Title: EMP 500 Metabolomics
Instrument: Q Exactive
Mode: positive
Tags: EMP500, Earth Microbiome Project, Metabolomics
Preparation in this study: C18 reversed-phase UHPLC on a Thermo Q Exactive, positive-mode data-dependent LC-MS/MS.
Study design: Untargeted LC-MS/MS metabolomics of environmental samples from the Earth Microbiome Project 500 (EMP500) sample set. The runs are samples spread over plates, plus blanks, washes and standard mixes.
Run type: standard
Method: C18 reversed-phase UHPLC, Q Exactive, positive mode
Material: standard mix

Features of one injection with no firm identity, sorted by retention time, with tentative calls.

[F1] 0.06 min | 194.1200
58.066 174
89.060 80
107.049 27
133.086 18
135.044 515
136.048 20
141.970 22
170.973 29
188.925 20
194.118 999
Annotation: Ion C11H16NO2+, likely [M+H]+ of C11H15NO2; structure open.
Ranked candidates for C11H15NO2 [M+H]+: Butyl 4-aminobenzoate, CCCCOC(=O)c1ccc(N)cc1 0.20; pentyl pyridine-4-carboxylate, CCCCCOC(=O)c1ccncc1 0.04; other 0.76
Peak formulas, by exact mass: 194.118 = C11H16NO2+ precursor; 135.044 = C8H7O2+ loss of C3H9N; 107.049 = C7H7O+ loss of C4H9NO; 58.066 = C3H8N+

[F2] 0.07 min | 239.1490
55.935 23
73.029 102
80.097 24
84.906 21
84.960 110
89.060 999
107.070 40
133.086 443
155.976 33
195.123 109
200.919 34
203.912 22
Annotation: Likely pentaethylene glycol, OCCOCCOCCOCCOCCO (C10H22O6, [M+H]+). Class: Organooxygen compounds.
Ranked candidates for C10H22O6 [M+H]+: pentaethylene glycol, OCCOCCOCCOCCOCCO 0.86; other 0.14
Peak formulas, by exact mass: 195.123 = C8H19O5+ loss of C2H4O; 133.086 = C6H13O3+; 107.070 = C4H11O3+; 89.060 = C4H9O2+; 73.029 = C3H5O2+

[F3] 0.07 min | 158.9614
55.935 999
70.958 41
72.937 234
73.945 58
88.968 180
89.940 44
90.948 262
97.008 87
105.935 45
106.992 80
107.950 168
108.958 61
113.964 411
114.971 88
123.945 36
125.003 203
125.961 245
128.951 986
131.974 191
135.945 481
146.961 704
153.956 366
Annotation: Reads as inorganic or metal-containing ion.

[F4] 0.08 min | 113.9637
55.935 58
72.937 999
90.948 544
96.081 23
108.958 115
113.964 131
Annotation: Likely iron adduct ion: FeC2H4NO+.

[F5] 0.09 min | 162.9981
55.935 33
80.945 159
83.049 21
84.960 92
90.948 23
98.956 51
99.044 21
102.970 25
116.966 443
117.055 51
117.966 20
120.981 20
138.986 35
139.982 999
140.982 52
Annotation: Reads as inorganic or metal-containing ion.

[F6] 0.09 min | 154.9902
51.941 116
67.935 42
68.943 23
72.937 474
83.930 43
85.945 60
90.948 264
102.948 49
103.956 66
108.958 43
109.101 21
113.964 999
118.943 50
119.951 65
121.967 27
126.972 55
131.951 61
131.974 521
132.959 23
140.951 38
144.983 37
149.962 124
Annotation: Reads as inorganic or metal-containing ion.

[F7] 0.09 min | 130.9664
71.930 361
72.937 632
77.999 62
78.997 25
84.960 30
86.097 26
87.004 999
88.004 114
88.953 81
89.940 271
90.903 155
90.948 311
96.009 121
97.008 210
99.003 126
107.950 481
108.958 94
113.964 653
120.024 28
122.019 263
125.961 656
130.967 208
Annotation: Likely iron adduct ion: FeC2H5NO2+.

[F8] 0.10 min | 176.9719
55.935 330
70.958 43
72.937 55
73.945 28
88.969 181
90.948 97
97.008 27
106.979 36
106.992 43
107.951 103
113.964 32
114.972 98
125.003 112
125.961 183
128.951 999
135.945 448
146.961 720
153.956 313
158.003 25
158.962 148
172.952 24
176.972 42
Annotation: Reads as inorganic or metal-containing ion.

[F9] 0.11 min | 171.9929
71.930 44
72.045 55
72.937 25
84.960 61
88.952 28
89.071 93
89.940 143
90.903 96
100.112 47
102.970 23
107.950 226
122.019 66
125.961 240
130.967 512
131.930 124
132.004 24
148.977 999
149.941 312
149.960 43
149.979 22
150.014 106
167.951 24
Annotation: Reads as inorganic or metal-containing ion.

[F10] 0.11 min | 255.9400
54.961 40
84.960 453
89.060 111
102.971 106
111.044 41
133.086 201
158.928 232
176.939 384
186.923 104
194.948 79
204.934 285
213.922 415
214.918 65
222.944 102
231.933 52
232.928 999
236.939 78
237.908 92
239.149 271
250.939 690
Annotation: Reads as inorganic or metal-containing ion.

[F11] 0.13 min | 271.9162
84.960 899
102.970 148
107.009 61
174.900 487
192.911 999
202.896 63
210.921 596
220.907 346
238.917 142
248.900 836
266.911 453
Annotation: Reads as inorganic or metal-containing ion.

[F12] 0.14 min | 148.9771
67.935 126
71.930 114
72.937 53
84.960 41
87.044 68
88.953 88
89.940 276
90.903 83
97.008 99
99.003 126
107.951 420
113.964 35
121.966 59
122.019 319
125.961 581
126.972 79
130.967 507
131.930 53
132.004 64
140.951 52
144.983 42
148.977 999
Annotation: Reads as inorganic or metal-containing ion.

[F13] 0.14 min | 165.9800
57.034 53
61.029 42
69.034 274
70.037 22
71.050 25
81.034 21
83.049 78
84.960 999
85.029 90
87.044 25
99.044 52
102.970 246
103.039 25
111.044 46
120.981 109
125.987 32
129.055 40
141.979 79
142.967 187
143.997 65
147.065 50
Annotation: Reads as inorganic or metal-containing ion.

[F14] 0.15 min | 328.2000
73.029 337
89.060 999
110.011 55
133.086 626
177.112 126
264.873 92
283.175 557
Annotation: Low-mass fragments fit 89.060 C4H9O2+, 73.029 C3H5O2+. Often a marker: 89.060 (polyethylene glycol unit); isomers are possible.

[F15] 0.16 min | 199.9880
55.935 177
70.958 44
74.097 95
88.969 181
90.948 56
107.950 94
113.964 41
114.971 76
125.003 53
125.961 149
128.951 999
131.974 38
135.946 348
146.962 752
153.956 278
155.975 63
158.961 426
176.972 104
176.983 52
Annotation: Reads as inorganic or metal-containing ion.

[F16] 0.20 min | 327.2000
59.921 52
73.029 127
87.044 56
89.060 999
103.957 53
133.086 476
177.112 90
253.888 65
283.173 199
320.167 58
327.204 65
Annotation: Likely heptaethylene glycol, OCCOCCOCCOCCOCCOCCOCCO (C14H30O8, [M+H]+). Class: Organooxygen compounds.
Ranked candidates for C14H30O8 [M+H]+: heptaethylene glycol, OCCOCCOCCOCCOCCOCCOCCO 0.74; other 0.26
Peak formulas, by exact mass: 327.204 = C14H31O8+ precursor; 177.112 = C8H17O4+; 133.086 = C6H13O3+; 89.060 = C4H9O2+; 87.044 = C4H7O2+; 73.029 = C3H5O2+

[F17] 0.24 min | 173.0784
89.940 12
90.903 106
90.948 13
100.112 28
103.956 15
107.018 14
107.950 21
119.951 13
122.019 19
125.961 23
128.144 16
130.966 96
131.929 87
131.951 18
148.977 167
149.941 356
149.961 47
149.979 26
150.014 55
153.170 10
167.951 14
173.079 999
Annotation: Reads as inorganic or metal-containing ion.

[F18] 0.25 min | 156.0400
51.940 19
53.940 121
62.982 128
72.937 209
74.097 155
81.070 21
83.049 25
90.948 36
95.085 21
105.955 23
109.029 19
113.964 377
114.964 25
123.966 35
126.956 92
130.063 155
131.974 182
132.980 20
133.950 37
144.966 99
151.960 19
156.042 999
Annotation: Unassigned.

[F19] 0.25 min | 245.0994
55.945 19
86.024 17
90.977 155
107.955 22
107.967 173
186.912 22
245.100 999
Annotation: Composition C9H18NaO6+; not identified further. Another ion of the same compound would help confirm this.

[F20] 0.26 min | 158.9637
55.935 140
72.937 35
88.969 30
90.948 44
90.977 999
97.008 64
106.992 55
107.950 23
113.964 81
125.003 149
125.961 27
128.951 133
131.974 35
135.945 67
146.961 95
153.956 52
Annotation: Reads as inorganic or metal-containing ion. A better scan would help confirm this.

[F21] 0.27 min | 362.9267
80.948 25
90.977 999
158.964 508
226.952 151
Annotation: Likely salt cluster ion: C5H5O10Na6+.

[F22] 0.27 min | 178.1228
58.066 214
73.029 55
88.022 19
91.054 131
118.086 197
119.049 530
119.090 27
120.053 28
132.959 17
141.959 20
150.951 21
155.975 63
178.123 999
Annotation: Likely trimethyl(phenacyl)azanium, C[N+](C)(C)CC(=O)c1ccccc1 (C11H16NO, [M]+). A better scan would help confirm this.
Ranked candidates for C11H16NO [M]+: trimethyl(phenacyl)azanium, C[N+](C)(C)CC(=O)c1ccccc1 0.70; other 0.30
Peak formulas, by exact mass: 178.123 = C11H16NO+ precursor; 119.049 = C8H7O+ loss of C3H9N; 91.054 = C7H7+ loss of C4H9NO; 58.066 = C3H8N+ dimethyliminium
